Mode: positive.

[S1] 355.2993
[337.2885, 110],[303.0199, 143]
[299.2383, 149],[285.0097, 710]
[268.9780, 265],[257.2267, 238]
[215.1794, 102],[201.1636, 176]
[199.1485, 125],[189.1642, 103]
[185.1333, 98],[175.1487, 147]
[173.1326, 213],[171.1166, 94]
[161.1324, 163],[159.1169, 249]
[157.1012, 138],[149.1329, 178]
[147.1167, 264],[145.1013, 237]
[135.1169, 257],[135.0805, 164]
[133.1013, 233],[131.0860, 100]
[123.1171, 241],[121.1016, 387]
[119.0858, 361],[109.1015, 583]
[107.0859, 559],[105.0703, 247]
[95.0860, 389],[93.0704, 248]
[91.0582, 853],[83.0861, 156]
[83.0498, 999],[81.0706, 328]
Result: Tentative composition C25H39O+. Estimated probability 0.84. Retention 710 s.
Fragment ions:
299.2383 C21H31O+ loss of C4H8
257.2267 C19H29+ loss of C6H10O
215.1794 C16H23+
201.1636 C15H21+
199.1485 C15H19+
189.1642 C14H21+
185.1333 C14H17+
175.1487 C13H19+
173.1326 C13H17+
171.1166 C13H15+
161.1324 C12H17+
159.1169 C12H15+
157.1012 C12H13+
149.1329 C11H17+
147.1167 C11H15+
135.1169 C10H15+
135.0805 C9H11O+
131.0860 C10H11+
123.1171 C9H15+
121.1016 C9H13+
119.0858 C9H11+
109.1015 C8H13+
107.0859 C8H11+
105.0703 C8H9+
95.0860 C7H11+
93.0704 C7H9+
83.0861 C6H11+
83.0498 C5H7O+
81.0706 C6H9+

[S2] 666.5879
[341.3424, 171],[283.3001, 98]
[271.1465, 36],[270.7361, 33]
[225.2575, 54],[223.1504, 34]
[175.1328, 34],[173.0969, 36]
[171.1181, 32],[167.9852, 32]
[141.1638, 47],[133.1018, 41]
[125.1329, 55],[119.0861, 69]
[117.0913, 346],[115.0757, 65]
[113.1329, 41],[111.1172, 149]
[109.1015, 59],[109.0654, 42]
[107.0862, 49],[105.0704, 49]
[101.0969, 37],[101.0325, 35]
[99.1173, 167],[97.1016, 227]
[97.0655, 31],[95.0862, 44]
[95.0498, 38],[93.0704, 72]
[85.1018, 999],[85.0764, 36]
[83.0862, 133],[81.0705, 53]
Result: By mass alone: 125.1329 C9H17+, 119.0861 C9H11+, 117.0913 C6H13O2+, 115.0757 C6H11O2+, 111.1172 C8H15+, 109.1015 C8H13+, 99.1173 C7H15+, 97.1016 C7H13+, 93.0704 C7H9+, 85.1018 C6H13+, 83.0862 C6H11+, 81.0705 C6H9+. Formula: undetermined. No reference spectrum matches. Retention 669 s.

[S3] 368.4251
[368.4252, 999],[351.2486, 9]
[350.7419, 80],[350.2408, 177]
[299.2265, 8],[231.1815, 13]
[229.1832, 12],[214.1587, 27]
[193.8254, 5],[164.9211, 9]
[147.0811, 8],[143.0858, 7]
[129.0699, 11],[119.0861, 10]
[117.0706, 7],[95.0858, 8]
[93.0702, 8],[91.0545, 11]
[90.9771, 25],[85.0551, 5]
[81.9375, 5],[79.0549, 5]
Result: By mass alone: 129.0699 C10H9+, 119.0861 C9H11+, 91.0545 C7H7+. Formula: undetermined. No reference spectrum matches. Retention 783 s.

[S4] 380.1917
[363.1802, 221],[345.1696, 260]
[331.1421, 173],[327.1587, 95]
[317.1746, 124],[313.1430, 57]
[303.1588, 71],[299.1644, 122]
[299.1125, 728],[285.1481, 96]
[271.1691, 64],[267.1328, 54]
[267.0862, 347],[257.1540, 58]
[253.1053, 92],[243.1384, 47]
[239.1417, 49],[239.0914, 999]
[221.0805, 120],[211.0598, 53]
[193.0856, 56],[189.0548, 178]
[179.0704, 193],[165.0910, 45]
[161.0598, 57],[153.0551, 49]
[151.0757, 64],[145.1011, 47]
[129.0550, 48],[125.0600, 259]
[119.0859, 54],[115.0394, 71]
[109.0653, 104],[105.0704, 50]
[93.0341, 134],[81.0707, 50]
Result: By mass alone: 151.0757 C9H11O2+, 125.0600 C7H9O2+, 119.0859 C9H11+, 115.0394 C5H7O3+, 109.0653 C7H9O+, 93.0341 C6H5O+. Formula: undetermined. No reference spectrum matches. Retention 477 s.

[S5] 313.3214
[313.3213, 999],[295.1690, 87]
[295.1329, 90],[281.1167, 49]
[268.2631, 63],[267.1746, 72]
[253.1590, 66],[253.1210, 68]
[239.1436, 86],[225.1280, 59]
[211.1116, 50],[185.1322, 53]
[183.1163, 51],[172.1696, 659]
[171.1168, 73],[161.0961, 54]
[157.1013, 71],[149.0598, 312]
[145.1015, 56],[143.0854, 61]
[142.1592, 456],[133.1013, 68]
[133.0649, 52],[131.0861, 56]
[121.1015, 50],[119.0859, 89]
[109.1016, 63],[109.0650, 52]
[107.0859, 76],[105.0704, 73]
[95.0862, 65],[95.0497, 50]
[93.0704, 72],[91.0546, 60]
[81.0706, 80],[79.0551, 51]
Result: C19H41N2O+; most likely C19H40N2O as [M+H]+. No structure assigned. Likely class: Carboxylic acids and derivatives. Estimated probability 0.89. Retention 587 s.
Fragment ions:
313.3213 C19H41N2O+ (precursor)
268.2631 C17H34NO+ loss of C2H7N
172.1696 C10H22NO+
142.1592 C9H20N+
121.1015 C9H13+
119.0859 C9H11+
109.1016 C8H13+
109.0650 C7H9O+
107.0859 C8H11+
105.0704 C8H9+
95.0862 C7H11+
95.0497 C6H7O+
93.0704 C7H9+
91.0546 C7H7+
81.0706 C6H9+
79.0551 C6H7+

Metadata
Source given for the study: environmental samples
Instrument: Q Exactive
Preparation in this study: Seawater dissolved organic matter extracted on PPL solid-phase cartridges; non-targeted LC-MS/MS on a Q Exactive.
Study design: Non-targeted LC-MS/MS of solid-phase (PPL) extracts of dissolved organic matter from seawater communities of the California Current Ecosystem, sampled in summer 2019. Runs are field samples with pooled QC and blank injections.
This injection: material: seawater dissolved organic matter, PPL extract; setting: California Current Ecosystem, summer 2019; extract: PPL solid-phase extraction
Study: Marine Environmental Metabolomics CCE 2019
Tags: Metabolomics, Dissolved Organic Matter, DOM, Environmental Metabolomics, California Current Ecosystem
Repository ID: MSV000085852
